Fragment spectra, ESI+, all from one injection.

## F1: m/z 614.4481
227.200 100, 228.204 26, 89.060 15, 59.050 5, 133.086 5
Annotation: [M+NH4]+ of C30H60O11; a weak lead is CCCCCCCCCCCC(=O)OCCOCCOCCOCCOCCOCCOCCOCCOCCO or something close to it. Likely class: Fatty Acyls. It comes off at 28.1 min.
Candidates for C30H60O11 [M+NH4]+, with the chance of each: CCCCCCCCCCCC(=O)OCCOCCOCCOCCOCCOCCOCCOCCOCCO 37% | not listed 63%
Peak formulas, by exact mass: 59.050 C3H7O+ | 89.060 C4H9O2+ | 227.200 C14H27O2+

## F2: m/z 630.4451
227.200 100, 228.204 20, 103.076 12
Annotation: Tentative formulas, best first: C32H66NNaO7P+, score 0.09. It comes off at 28.2 min.

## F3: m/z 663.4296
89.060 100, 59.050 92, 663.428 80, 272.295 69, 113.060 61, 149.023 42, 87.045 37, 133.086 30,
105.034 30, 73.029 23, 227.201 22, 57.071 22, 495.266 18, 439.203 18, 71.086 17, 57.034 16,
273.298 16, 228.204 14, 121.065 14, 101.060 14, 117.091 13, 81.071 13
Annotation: [M+Na]+ of C32H64O12; probably CCCCCCCCCCCC(=O)OCCOCCOCCOCCOCCOCCOCCOCCOCCOCCO or a near isomer. Likely class: Fatty Acyls. Another ion of the same compound would help confirm this. It comes off at 28.1 min.
Peak formulas, by exact mass: 57.034 C3H5O+ | 57.071 C4H9+ | 59.050 C3H7O+ | 71.086 C5H11+ | 73.029 C3H5O2+ | 81.071 C6H9+ | 87.045 C4H7O2+ | 89.060 C4H9O2+ | 101.060 C5H9O2+ | 105.034 C7H5O+ | 113.060 C6H9O2+ | 117.091 C6H13O2+ | 121.065 C8H9O+ | 227.201 C14H27O2+ | 663.428 C32H64NaO12+ (precursor)

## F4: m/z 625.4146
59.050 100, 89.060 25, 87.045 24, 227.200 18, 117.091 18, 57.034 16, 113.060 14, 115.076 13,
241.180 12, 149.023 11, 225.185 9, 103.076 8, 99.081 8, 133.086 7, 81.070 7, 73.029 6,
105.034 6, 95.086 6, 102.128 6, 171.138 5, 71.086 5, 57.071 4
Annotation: Small ions: 102.128 C6H16N+, 89.060 C4H9O2+, 87.045 C4H7O2+, 81.070 C6H9+, 73.029 C3H5O2+, 59.050 C3H7O+, 57.034 C3H5O+. Often a marker: 89.060 (polyethylene glycol unit); isomers are possible. Tentative formulas, best first: C31H61O12+, score 0.21. It comes off at 28.2 min.

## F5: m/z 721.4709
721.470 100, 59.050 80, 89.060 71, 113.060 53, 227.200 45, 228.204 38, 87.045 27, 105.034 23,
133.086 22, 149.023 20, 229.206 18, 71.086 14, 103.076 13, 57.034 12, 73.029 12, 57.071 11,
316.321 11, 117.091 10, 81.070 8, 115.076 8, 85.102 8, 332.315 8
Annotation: [M+Na]+ of C35H70O13; a weak lead is CCCCCCCCCCCC(=O)OCCOCCOCCOCCOCCOCCOCCOCCOCCOCCOCCOC or something close to it. Another ion of the same compound would help confirm this. It comes off at 28.2 min.
Peak formulas, by exact mass: 57.034 C3H5O+ | 57.071 C4H9+ | 59.050 C3H7O+ | 71.086 C5H11+ | 73.029 C3H5O2+ | 81.070 C6H9+ | 85.102 C6H13+ | 87.045 C4H7O2+ | 89.060 C4H9O2+ | 103.076 C5H11O2+ | 105.034 C7H5O+ | 113.060 C6H9O2+ | 115.076 C6H11O2+ | 117.091 C6H13O2+ | 227.200 C14H27O2+ | 721.470 C35H70NaO13+ (precursor)

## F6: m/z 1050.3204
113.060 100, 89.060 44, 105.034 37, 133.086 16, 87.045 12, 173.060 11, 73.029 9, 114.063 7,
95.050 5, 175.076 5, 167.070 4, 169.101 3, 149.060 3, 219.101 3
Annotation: Small ions: 89.060 C4H9O2+, 87.045 C4H7O2+, 73.029 C3H5O2+. Often a marker: 89.060 (polyethylene glycol unit); isomers are possible. It comes off at 28.2 min.

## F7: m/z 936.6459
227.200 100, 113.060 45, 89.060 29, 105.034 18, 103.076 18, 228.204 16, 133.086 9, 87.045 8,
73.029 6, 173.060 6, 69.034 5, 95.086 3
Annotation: Small ions: 89.060 C4H9O2+, 87.045 C4H7O2+, 73.029 C3H5O2+. Often a marker: 89.060 (polyethylene glycol unit); isomers are possible. It comes off at 28.1 min.

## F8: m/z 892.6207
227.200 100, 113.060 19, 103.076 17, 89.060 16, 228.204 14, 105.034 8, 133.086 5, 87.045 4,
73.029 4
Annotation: [M+NH4]+ of C43H86O17; a weak lead is CCCCCCCCCCCC(=O)OCCOCCOCCOCCOCCOCCOCCOCCOCCOCCOCCOCCOCCOCCOCCOC or something close to it. It comes off at 28.2 min.
Candidates for C43H86O17 [M+NH4]+, with the chance of each: CCCCCCCCCCCC(=O)OCCOCCOCCOCCOCCOCCOCCOCCOCCOCCOCCOCCOCCOCCOCCOC 64% | not listed 36%
Peak formulas, by exact mass: 87.045 C4H7O2+ | 89.060 C4H9O2+ | 103.076 C5H11O2+ | 105.034 C7H5O+ | 113.060 C6H9O2+ | 227.200 C14H27O2+

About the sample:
Sample origin: Theonella swinhoei
MS platform: Q Exactive
Strain: yellow chemotype
Project: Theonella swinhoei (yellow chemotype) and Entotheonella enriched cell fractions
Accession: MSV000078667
